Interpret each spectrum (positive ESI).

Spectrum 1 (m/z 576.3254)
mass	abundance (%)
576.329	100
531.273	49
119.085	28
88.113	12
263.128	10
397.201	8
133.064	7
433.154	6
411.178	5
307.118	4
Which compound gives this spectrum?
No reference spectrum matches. No formula scored well. Low-mass fragments fit 119.085 C9H11+, 88.113 C5H14N+. It comes off at 126 s.

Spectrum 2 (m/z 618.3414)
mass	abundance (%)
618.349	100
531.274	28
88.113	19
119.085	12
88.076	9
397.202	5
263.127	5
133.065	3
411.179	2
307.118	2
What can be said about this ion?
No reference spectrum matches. Ranked ion formulas (unconfirmed): C37H48NO7+ (score 0.15, explains 94%). Low-mass fragments fit 119.085 C9H11+, 88.113 C5H14N+, 88.076 C4H10NO+. It comes off at 126 s.

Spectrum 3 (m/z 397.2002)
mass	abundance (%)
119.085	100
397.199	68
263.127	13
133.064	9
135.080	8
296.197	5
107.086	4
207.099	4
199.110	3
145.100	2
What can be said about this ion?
Composition C24H29O5+; not identified further. It comes off at 127 s.
Annotated peaks: 119.085: C9H11+; 133.064: C9H9O+; 135.080: C9H11O+; 263.127: C15H19O4+; 397.199: C24H29O5+ (precursor)
Candidates for C24H30O6 [M+H-H2O]+, with the chance of each: Dimethyldibenzylidene sorbitol, Cc1ccc(C2OC3COC(c4ccc(C)c(C)c4)OC3C(C(O)CO)O2)cc1C (21%); Cc1ccc(C)c(C2OC3COC(c4cc(C)ccc4C)OC3C(C(O)CO)O2)c1 (4%); other (75%)

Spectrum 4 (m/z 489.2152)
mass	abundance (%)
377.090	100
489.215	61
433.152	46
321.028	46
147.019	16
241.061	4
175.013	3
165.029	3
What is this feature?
Ion formula probably C23H39O7P2+. This ion alone may not settle the call. It comes off at 128 s.
Annotated peaks: 147.019: C5H8O3P+; 241.061: C11H14O4P+; 321.028: C11H15O7P2+; 377.090: C15H23O7P2+; 433.152: C19H31O7P2+ loss of C4H8; 489.215: C23H39O7P2+ (precursor)

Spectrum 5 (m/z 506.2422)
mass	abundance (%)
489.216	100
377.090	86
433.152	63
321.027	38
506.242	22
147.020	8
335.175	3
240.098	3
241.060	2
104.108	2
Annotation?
Ion C23H42NO7P2+, likely [M+NH4]+ of C23H38O7P2; structure open. It comes off at 128 s.
Annotated peaks: 147.020: C5H8O3P+; 321.027: C11H15O7P2+; 377.090: C15H23O7P2+; 433.152: C19H31O7P2+ loss of C4H11N; 489.216: C23H39O7P2+ loss of NH3; 506.242: C23H42NO7P2+ (precursor)
Candidates for C23H38O7P2 [M+NH4]+, with the chance of each: CC(C)(C)c1cc(C(C)(C)C)c(OP2OCC3(CO2)COP(=O)(O)OC3)c(C(C)(C)C)c1 (in silico) (18%); other (82%)

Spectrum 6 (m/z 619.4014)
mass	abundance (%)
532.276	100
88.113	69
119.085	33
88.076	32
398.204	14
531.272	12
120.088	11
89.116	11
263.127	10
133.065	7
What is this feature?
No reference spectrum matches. No formula scored well. Low-mass fragments fit 119.085 C9H11+, 88.113 C5H14N+, 88.076 C4H10NO+. It comes off at 128 s.

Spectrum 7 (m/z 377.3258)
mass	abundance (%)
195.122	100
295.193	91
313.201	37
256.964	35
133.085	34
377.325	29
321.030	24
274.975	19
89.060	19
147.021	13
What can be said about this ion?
Ion formula probably C21H45O5+. This scan alone may not settle the call. It comes off at 130 s.

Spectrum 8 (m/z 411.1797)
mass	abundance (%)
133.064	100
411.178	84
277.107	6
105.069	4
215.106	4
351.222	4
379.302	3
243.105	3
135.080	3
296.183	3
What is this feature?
Ion formula probably C24H27O6+. It comes off at 130 s.
Annotated peaks: 133.064: C9H9O+; 277.107: C15H17O5+; 411.178: C24H27O6+ (precursor)
Candidates for C24H26O6 [M+H]+, with the chance of each: CCc1ccc(C(=O)OC2COC3C(OC(=O)c4ccc(CC)cc4)COC23)cc1 (5%); Cc1cc(C)cc(C(=O)OC2COC3C2OC2OC(c4cc(C)cc(C)c4)OC23)c1 (in silico) (4%); Cc1cc(C)cc(C(=O)OC2COC3C(OC(=O)c4cc(C)cc(C)c4)COC23)c1 (in silico) (3%); other (88%)

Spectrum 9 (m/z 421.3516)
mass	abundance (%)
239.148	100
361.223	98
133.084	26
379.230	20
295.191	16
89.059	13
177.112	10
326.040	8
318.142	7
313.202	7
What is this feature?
Ion formula probably C23H49O6+. This scan alone may not settle the call. It comes off at 130 s.

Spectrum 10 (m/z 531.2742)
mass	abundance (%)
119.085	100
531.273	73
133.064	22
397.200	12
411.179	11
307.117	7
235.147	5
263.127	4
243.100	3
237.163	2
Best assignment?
Ion formula probably C33H39O6+. This ion alone may not settle the call. It comes off at 131 s.
Annotated peaks: 119.085: C9H11+; 133.064: C9H9O+; 235.147: C18H19+; 307.117: C16H19O6+; 397.200: C24H29O5+; 411.179: C24H27O6+; 531.273: C33H39O6+ (precursor)

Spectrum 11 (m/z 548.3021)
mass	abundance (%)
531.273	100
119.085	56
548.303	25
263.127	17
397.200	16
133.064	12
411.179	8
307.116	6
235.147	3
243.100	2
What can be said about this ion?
Ion C33H42NO6+, likely [M+NH4]+ of C33H38O6; structure open. It comes off at 131 s.
Annotated peaks: 119.085: C9H11+; 133.064: C9H9O+; 263.127: C15H19O4+; 307.116: C16H19O6+; 397.200: C24H29O5+; 411.179: C24H27O6+; 531.273: C33H39O6+ loss of NH3; 548.303: C33H42NO6+ (precursor)

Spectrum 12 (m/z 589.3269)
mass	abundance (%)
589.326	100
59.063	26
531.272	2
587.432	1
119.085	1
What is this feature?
Ion formula probably C35H45N2O6+. This ion alone may not settle the call. It comes off at 134 s.

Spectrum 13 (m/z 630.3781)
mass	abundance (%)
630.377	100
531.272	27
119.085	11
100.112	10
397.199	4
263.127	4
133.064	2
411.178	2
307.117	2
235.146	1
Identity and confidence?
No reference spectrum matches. Ranked ion formulas (unconfirmed): C32H57NO9P+ (score 0.32, explains 93%); C39H52NO6+ (score 0.31, explains 93%). Low-mass fragments fit 119.085 C9H11+, 100.112 C6H14N+. It comes off at 134 s.

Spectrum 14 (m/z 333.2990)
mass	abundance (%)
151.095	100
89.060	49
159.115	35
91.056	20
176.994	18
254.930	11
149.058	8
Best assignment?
Ion C19H41O4+, likely [M+H]+ of C19H40O4; structure open. Likely class: Organooxygen compounds. This scan alone may not settle the call. It comes off at 135 s.
Annotated peaks: 151.095: C6H15O4+
Candidates for C19H40O4 [M+H]+, with the chance of each: 2-[2-(2-tridecoxyethoxy)ethoxy]ethanol, CCCCCCCCCCCCCOCCOCCOCCO (35%); other (65%)

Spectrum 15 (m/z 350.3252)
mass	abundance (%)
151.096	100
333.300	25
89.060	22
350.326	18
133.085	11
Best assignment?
[M+NH4]+ of C19H40O4; a weak lead is 2-[2-(2-tridecoxyethoxy)ethoxy]ethanol, CCCCCCCCCCCCCOCCOCCOCCO or something close to it. Likely class: Organooxygen compounds. It comes off at 135 s.
Annotated peaks: 151.096: C6H15O4+; 333.300: C19H41O4+ loss of NH3; 350.326: C19H44NO4+ (precursor)
Candidates for C19H40O4 [M+NH4]+, with the chance of each: 2-[2-(2-tridecoxyethoxy)ethoxy]ethanol, CCCCCCCCCCCCCOCCOCCOCCO (51%); other (49%)

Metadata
Source: Ovis aries
Material: plasma
Dose: high
Treatment: gestational BPA
Project: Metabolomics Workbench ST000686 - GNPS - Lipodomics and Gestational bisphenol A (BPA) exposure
